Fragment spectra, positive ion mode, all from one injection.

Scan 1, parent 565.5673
565.5672 [1.00][C36H73N2O2+ precursor] 328.3425 [0.04] 327.3359 [0.16][C20H43N2O+] 311.3123 [0.11] 310.3101 [0.61][C20H40NO+] 309.3258 [0.12][C20H41N2+] 299.3044 [0.15][C18H39N2O+] 283.2825 [0.10] 282.2791 [0.64][C18H36NO+] 281.2944 [0.09][C18H37N2+]
Assignment: Likely N-[2-(hexadecanoylamino)ethyl]octadecanamide, CCCCCCCCCCCCCCCCCC(=O)NCCNC(=O)CCCCCCCCCCCCCCC or a close isomer (C36H72N2O2, [M+H]+). Class: Fatty Acyls. RT = 9.2 min.
Ranked candidates for C36H72N2O2 [M+H]+: N-[2-(hexadecanoylamino)ethyl]octadecanamide, CCCCCCCCCCCCCCCCCC(=O)NCCNC(=O)CCCCCCCCCCCCCCC (0.73); not listed (0.27)

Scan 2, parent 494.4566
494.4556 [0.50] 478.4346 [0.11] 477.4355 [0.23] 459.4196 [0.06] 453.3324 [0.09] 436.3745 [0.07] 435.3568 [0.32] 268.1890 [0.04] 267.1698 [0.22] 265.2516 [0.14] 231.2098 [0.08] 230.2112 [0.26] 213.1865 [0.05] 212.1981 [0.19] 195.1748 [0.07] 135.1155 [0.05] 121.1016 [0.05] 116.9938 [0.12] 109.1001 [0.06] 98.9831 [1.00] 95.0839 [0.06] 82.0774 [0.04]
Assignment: Ion formula probably C31H60NO3+. Some main peaks are unassigned, so the spectrum may be mixed. RT = 9.3 min

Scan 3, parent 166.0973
166.0975 [1.00][C8H12N3O+ precursor] 148.0856 [0.07][C8H10N3+ (loss of H2O)] 125.0732 [0.03] 124.0857 [0.73][C6H10N3+ (loss of C2H2O)] 123.0887 [0.03] 84.0428 [0.13]
Assignment: C8H12N3O+; most likely C8H11N3O as [M+H]+. No structure assigned. This scan alone may not settle the call. RT = 9.2 min.
Ranked candidates for C8H11N3O [M+H]+: CC(=O)Nc1cnc(C)nc1C (in silico) (0.06); N-(2,5-dimethylpyrimidin-4-yl)acetamide, CC(=O)Nc1nc(C)ncc1C (in silico) (0.05); N-(4,6-dimethylpyrimidin-2-yl)acetamide, CC(=O)Nc1nc(C)cc(C)n1 (0.05); 1-(4,6-dimethyl-1,3,5-triazin-2-yl)propan-2-one, CC(=O)Cc1nc(C)nc(C)n1 (0.05); not listed (0.79)

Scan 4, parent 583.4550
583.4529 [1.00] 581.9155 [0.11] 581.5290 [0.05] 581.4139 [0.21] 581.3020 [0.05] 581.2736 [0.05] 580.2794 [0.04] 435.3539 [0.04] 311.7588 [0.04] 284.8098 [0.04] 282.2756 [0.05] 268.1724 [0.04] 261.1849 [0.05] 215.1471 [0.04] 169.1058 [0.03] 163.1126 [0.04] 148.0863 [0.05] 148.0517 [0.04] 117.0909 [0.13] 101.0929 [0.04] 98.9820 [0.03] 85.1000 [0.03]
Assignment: Fragments with one fitting formula: 117.0909 C6H13O2+, 85.1000 C6H13+. No confident formula. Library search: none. RT = 9.2 min

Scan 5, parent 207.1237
207.1244 [1.00][C10H15N4O+ precursor] 180.1541 [0.08] 166.1011 [0.05] 165.1134 [0.51][C8H13N4+ (loss of C2H2O)] 165.0865 [0.05] 148.0839 [0.19] 147.0784 [0.07][C8H9N3+•] 124.0837 [0.15] 83.0572 [0.10]
Assignment: C10H15N4O+; most likely C10H14N4O as [M+H]+. No structure assigned. This scan alone may not settle the call. RT = 9.3 min

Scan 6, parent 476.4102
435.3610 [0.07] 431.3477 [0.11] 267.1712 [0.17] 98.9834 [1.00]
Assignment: Ion formula probably C30H54NO3+. This scan alone may not settle the call. Some main peaks are unassigned, so the spectrum may be mixed. RT = 9.2 min

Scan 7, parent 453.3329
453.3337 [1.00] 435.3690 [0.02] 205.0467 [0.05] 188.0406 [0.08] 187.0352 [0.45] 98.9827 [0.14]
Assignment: Ion formula probably C30H45O3+. This scan alone may not settle the call. RT = 9.2 min

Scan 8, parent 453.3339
453.3327 [1.00][C28H46NaO3+ precursor] 205.0497 [0.04] 188.0384 [0.03] 187.0357 [0.43][C9H8NaO3+] 98.9844 [0.06]
Assignment: Ion formula probably C28H46NaO3+. RT = 9.2 min.
Ranked candidates for C28H46O3 [M+Na]+: Cc1c(O)cc2c(c1C=O)OC(C)(CCCC(C)CCCC(C)CCCC(C)C)CC2 (0.11); Cc1cc(O)c(C=O)c2c1OC(C)(CCCC(C)CCCC(C)CCCC(C)C)CC2 (0.10); CC(=O)c1c(O)ccc2c1OC(C)(CCCC(C)CCCC(C)CCCC(C)C)CC2 (0.06); CC(=O)c1cc2c(cc1O)OC(C)(CCCC(C)CCCC(C)CCCC(C)C)CC2 (0.04); not listed (0.69)

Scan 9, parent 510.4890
495.4979 [0.04] 494.4796 [0.06] 493.4801 [0.32] 492.4787 [1.00] 492.4255 [0.04] 475.4633 [0.04] 474.4637 [0.15][C32H60NO+ (loss of 2 H2O)] 462.4706 [0.07] 282.2817 [0.10] 267.1822 [0.05] 265.2740 [0.07] 264.2681 [0.63][C18H34N+] 254.2467 [0.19][C16H32NO+] 237.2417 [0.15] 236.2369 [0.82][C16H30N+] 228.2265 [0.06] 224.2338 [0.06] 89.0635 [0.04]
Assignment: The ion is C32H64NO3+. Class: Sphingolipids. This scan alone may not settle the call. RT = 9.3 min

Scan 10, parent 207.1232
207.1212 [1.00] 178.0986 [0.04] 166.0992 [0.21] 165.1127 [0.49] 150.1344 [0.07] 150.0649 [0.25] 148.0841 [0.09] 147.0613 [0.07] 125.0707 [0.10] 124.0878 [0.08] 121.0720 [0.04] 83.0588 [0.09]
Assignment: Losses from the precursor: C2H2O to 165.1127. Fragments with one fitting formula: 125.0707 C6H9N2O+. No confident formula. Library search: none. RT = 9.2 min

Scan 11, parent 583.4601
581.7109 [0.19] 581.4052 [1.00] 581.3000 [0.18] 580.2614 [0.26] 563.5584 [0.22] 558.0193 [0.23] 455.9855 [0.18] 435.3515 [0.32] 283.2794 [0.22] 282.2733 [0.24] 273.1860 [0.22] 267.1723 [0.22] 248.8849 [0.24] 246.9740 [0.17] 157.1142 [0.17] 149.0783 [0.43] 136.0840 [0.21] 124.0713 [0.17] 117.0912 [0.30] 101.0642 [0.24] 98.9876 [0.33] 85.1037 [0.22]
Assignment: Fragments with one fitting formula: 117.0912 C6H13O2+. No confident formula. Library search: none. RT = 9.2 min

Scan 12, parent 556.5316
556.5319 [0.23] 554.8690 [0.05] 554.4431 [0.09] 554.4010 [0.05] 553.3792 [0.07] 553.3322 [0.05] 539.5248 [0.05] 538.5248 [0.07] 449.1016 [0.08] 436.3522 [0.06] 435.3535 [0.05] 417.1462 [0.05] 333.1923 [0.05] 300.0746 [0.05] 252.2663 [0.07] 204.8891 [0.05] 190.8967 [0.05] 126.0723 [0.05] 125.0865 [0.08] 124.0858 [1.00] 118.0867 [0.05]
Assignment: The ion is C34H70NO4+. This scan alone may not settle the call. Some main peaks are unassigned, so the spectrum may be mixed. RT = 9.3 min

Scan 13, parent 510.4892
508.5732 [0.07] 507.3419 [0.04] 494.4916 [0.11] 493.4793 [0.42] 492.4750 [1.00][C32H62NO2+ (loss of H2O)] 475.4801 [0.10] 474.4713 [0.09] 462.4787 [0.11] 282.2813 [0.12] 265.2763 [0.05] 264.2703 [0.63] 254.2465 [0.12][C16H32NO+] 238.2462 [0.06] 237.2409 [0.10] 236.2367 [0.70][C16H30N+] 224.2435 [0.07]
Assignment: C32H64NO3+; most likely C32H63NO3 as [M+H]+. No structure assigned. Class: Sphingolipids. This scan alone may not settle the call. RT = 9.3 min

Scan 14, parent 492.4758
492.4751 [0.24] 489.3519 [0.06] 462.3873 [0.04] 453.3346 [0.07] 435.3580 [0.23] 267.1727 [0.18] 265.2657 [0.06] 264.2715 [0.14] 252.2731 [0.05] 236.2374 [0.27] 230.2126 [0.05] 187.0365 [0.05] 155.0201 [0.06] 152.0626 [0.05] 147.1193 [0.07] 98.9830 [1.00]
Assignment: The ion is C32H62NO2+. This scan alone may not settle the call. Some main peaks are unassigned, so the spectrum may be mixed. RT = 9.3 min

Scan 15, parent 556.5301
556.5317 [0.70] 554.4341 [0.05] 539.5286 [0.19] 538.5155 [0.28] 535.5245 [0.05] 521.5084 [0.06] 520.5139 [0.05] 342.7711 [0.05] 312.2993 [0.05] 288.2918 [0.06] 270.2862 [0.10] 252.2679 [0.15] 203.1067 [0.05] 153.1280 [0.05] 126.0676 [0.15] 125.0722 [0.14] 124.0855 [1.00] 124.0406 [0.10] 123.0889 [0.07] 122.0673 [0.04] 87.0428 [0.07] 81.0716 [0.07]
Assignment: Losses from the precursor: H2O to 538.5155. Fragments with one fitting formula: 87.0428 C4H7O2+. No confident formula. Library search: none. RT = 9.3 min

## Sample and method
Sample origin: Homo sapiens
MS platform: maXis
Study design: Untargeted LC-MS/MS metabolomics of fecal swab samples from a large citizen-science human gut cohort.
Material: feces
Clinical group: unhealthy (not otherwise specified)
Extract: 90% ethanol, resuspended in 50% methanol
Project: AmericanGut3K dataset
